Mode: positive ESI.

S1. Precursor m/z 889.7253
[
  163.111 <44> C11H15O+
  165.090 <468> C10H13O2+
  177.091 <60> C11H13O2+
  179.070 <86> C10H11O3+
  191.107 <42> C12H15O2+
  205.122 <48> C13H17O2+
  425.343 <57>
  429.372 <999> C29H49O2+
  443.351 <151> C29H47O3+
  447.383 <200> C29H51O3+
]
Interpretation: Tentative composition C58H97O6+. Confidence 0.66. Retention time: 694 s. Energy setting: 35.

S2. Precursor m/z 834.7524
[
  89.059 <846>
  117.091 <165> C6H13O2+
  123.117 <153> C9H15+
  133.086 <999>
  149.132 <137> C11H17+
  175.096 <201> C8H15O4+
  177.112 <492>
  221.138 <199>
  227.200 <167> C14H27O2+
  279.085 <139>
  315.288 <146> C19H39O3+
  484.311 <132>
  635.383 <306>
  817.583 <462>
]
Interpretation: Tentative composition C52H100NO6+. The spectrum may be mixed. Retention time: 695 s. Energy setting: 35.

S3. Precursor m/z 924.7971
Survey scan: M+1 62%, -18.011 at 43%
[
  109.033 <105>
  109.101 <164> C8H13+
  133.085 <582>
  165.091 <999> C10H13O2+
  177.111 <190>
  493.389 <316> C33H51NO2+•
  509.386 <234> C33H51NO3+•
  577.516 <318> C37H69O4+
  699.137 <215>
  748.643 <274> C46H86NO6+
]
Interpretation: Tentative composition C59H106NO6+. This scan alone may not settle the call. Confidence 0.70. Retention time: 696 s. Energy setting: 35.

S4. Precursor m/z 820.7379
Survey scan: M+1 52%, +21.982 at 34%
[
  89.059 <999>
  133.085 <832>
  165.090 <369> C10H13O2+
  177.112 <299>
  224.167 <134>
  244.175 <132>
  294.991 <141>
  312.352 <135>
  339.323 <138>
  449.723 <143>
  467.360 <163> C27H49NO5+•
  509.966 <153>
  636.384 <157>
  684.129 <135>
]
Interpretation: Tentative composition C51H98NO6+. Retention time: 696 s. Energy setting: 35.

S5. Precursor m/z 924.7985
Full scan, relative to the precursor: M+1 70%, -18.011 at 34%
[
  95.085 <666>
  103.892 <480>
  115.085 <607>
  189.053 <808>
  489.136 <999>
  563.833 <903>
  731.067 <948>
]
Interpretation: Tentative composition C59H106NO6+. Retention time: 697 s. Energy setting: 35.

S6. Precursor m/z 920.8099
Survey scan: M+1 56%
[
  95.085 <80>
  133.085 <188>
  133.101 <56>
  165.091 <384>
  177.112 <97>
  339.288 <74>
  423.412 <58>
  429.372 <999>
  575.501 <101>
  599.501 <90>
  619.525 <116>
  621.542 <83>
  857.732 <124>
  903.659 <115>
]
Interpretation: Small ions: 95.085 C7H11+. No confident formula. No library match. Retention time: 697 s. Energy setting: 35.

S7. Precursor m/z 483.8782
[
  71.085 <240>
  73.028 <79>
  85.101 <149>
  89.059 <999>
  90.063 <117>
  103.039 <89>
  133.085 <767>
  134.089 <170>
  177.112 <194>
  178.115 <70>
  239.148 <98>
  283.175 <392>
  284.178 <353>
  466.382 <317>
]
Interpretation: Small ions: 103.039 C4H7O3+, 89.059 C4H9O2+, 85.101 C6H13+, 73.028 C3H5O2+, 71.085 C5H11+. Often a marker: 89.059 (polyethylene glycol unit); isomers are possible. No confident formula. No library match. The spectrum may be mixed. Retention time: 698 s. Energy setting: 35.

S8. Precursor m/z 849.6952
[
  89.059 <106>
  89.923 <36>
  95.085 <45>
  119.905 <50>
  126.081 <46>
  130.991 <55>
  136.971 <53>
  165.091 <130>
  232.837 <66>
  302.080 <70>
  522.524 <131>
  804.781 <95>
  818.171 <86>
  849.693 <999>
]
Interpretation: Tentative composition C55H93O6+. This scan alone may not settle the call. Retention time: 698 s. Energy setting: 35.

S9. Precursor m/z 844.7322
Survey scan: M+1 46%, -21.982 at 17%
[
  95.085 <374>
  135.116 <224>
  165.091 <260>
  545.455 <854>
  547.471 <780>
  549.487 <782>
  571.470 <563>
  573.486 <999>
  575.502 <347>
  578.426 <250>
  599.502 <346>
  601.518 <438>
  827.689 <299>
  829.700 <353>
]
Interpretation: Small ions: 135.116 C10H15+, 95.085 C7H11+. No confident formula. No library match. Retention time: 698 s. Energy setting: 35.

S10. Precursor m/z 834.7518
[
  89.059 <999>
  95.085 <161> C7H11+
  133.085 <888>
  177.112 <401>
  221.138 <198>
  224.792 <157>
  227.200 <252> C14H27O2+
  271.263 <174> C17H35O2+
  454.353 <151> C26H48NO5+
  562.486 <267>
  604.962 <180>
  733.208 <202>
  752.508 <201>
  817.585 <442>
]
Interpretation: Tentative composition C52H100NO6+. Confidence 0.52. The spectrum may be mixed. Retention time: 698 s. Energy setting: 35.

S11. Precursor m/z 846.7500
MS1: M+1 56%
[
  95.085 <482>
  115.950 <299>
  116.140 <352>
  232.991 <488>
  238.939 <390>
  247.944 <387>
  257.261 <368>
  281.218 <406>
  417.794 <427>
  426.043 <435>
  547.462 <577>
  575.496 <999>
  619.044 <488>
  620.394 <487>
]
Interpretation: Tentative composition C53H100NO6+. This scan alone may not settle the call. Much of the strong signal is not assigned to this ion. Retention time: 699 s. Energy setting: 35.

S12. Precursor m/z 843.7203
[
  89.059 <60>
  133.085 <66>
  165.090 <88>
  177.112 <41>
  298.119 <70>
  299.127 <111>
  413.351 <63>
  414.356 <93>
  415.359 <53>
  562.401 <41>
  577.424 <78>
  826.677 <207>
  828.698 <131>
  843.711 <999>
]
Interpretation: Small ions: 89.059 C4H9O2+. Often a marker: 89.059 (polyethylene glycol unit); isomers are possible. No confident formula. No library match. The spectrum may be mixed. Retention time: 699 s. Energy setting: 35.

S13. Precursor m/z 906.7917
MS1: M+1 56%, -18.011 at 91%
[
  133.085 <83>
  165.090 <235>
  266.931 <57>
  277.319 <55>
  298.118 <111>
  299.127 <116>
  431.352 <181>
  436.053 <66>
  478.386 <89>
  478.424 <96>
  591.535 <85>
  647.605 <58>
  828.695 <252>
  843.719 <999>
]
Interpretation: No confident formula. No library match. Retention time: 699 s. Energy setting: 35.

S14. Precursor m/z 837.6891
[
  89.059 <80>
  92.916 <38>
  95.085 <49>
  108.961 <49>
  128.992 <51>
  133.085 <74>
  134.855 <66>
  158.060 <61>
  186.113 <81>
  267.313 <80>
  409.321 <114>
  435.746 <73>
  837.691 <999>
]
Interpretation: Tentative composition C52H94NaO6+. This scan alone may not settle the call. Retention time: 700 s. Energy setting: 35.

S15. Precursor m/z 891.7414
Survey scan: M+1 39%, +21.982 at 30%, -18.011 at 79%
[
  165.091 <999> C10H13O2+
  179.070 <312> C10H11O3+
  427.354 <91>
  429.372 <64> C29H49O2+
  445.368 <54> C29H49O3+
  799.947 <46>
]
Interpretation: Tentative composition C56H100NaO6+. Another ion of the same compound would help confirm this. Confidence 0.84. Retention time: 700 s. Energy setting: 35.

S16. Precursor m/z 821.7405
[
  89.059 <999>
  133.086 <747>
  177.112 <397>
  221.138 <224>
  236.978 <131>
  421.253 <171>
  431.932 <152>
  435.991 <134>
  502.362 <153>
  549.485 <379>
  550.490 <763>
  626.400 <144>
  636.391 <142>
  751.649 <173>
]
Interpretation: Tentative composition C51H98NO6+. The spectrum may be mixed. Retention time: 700 s. Energy setting: 35.

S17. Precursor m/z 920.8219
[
  95.085 <342> C7H11+
  133.085 <749>
  165.091 <638> C10H13O2+
  177.112 <435>
  281.276 <339>
  285.191 <350>
  358.832 <356>
  429.373 <946> C29H49O2+
  469.289 <379>
  505.111 <322>
  575.499 <679>
  599.502 <909>
  605.548 <926> C39H73O4+
  619.529 <999> C39H71O5+
]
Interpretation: Tentative composition C57H110NO7+. The spectrum may be mixed. Retention time: 701 s. Energy setting: 35.

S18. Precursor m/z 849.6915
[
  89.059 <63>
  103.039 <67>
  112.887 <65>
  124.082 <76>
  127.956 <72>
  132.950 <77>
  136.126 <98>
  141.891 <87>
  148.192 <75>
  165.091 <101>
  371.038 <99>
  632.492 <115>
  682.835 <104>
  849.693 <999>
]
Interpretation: Tentative composition C53H94NaO6+. This scan alone may not settle the call. Retention time: 701 s. Energy setting: 35.

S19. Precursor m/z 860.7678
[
  117.090 <165> C6H13O2+
  133.085 <999>
  135.876 <167>
  159.872 <170>
  177.112 <420>
  190.038 <204>
  265.163 <241> C12H25O6+
  296.331 <460> C20H42N+
  341.341 <265> C22H45O2+
  462.932 <267>
  631.514 <261> C39H69NO5+•
  694.791 <250>
  784.670 <231>
  843.636 <644>
]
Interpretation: Tentative composition C54H102NO6+. Confidence 0.64. The spectrum may be mixed. Retention time: 702 s. Energy setting: 35.

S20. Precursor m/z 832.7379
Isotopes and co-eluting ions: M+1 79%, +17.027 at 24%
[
  89.059 <740>
  95.085 <155> C7H11+
  117.090 <158> C6H13O2+
  133.086 <999>
  148.965 <182>
  177.112 <501>
  331.280 <177>
  534.460 <182>
  537.477 <190>
  539.584 <186>
  561.678 <242>
  563.493 <314>
  635.387 <277>
  817.585 <350>
]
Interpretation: Tentative composition C52H98NO6+. Confidence 0.74. Retention time: 702 s. Energy setting: 35.

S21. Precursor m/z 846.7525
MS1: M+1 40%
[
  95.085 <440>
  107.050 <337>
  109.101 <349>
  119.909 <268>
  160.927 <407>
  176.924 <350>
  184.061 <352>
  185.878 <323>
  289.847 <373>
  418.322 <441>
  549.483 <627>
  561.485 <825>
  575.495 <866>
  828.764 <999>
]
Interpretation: Tentative composition C53H100NO6+. Retention time: 702 s. Energy setting: 35.

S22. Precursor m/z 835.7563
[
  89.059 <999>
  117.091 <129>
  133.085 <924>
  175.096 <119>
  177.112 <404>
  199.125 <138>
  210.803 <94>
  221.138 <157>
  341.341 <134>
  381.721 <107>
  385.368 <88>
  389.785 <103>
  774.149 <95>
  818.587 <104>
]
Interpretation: Tentative composition C52H100NO6+. The spectrum may be mixed. Retention time: 702 s. Energy setting: 35.

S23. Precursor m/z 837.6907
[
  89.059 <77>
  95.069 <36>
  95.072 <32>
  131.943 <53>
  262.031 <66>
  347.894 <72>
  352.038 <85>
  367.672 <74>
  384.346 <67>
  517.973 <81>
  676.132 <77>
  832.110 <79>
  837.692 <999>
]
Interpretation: The ion is C52H94NaO6+. This scan alone may not settle the call. The spectrum may be mixed. Retention time: 703 s. Energy setting: 35.

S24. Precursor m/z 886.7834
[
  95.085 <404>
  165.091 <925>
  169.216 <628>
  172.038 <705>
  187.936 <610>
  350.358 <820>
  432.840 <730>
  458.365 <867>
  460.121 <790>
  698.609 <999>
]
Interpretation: The ion is C56H104NO6+. Retention time: 704 s. Energy setting: 35.

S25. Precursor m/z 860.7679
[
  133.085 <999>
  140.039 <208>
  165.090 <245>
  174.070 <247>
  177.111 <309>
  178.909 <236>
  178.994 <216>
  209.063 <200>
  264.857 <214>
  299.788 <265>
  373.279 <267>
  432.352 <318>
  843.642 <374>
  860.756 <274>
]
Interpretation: The ion is C54H102NO6+. This scan alone may not settle the call. The spectrum may be mixed. Retention time: 704 s. Energy setting: 35.

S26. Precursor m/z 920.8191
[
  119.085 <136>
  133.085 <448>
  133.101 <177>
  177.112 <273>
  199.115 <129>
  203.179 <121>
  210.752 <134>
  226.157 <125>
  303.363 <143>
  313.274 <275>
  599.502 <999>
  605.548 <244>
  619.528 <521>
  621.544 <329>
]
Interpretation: Tentative composition C57H108NO7+. Likely class: Glycerolipids. The selected precursor is its M+2 isotope peak. Confidence 0.83. The spectrum may be mixed. Retention time: 705 s. Energy setting: 35.

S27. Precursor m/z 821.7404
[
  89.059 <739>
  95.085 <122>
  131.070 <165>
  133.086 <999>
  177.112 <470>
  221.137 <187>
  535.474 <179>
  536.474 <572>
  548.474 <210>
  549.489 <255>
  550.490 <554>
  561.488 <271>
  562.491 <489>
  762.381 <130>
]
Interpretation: Tentative composition C51H98NO6+. The spectrum may be mixed. Retention time: 705 s. Energy setting: 35.

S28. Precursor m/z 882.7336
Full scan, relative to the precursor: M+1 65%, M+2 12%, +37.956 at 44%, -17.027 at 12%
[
  95.085 <158> C7H11+
  107.085 <70> C8H11+
  109.101 <182> C8H13+
  121.101 <124> C9H13+
  123.116 <85> C9H15+
  147.116 <59> C11H15+
  149.132 <112> C11H17+
  151.075 <72> C9H11O2+
  154.062 <70>
  163.147 <93> C12H19+
  197.080 <999> C10H13O4+
  219.101 <54> C13H15O3+
  237.112 <110> C13H17O4+
  251.127 <56> C14H19O4+
]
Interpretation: Tentative composition C59H96NO4+. Confidence 0.56. Retention time: 705 s. Energy setting: 35.
Structure candidates for C59H92O4 [M+NH4]+, most likely first: Ubiquinol, COc1c(O)c(C)c(CC=C(C)CCC=C(C)CCC=C(C)CCC=C(C)CCC=C(C)CCC=C(C)CCC=C(C)CCC=C(C)CCC=C(C)CCC=C(C)C)c(O)c1OC (34%); other (66%)

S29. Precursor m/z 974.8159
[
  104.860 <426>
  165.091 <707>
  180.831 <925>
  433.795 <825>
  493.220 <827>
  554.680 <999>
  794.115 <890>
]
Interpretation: Tentative composition C63H108NO6+. Retention time: 706 s. Energy setting: 35.

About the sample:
Organism: Homo sapiens
Mass spectrometer: Obitrap ID-X Tribrid
Time: 219 days post-mortem
Material: tibial bone
Method: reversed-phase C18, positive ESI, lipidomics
Decomposition stage: Skeletonised
Clinical group: deceased body donor
Dataset: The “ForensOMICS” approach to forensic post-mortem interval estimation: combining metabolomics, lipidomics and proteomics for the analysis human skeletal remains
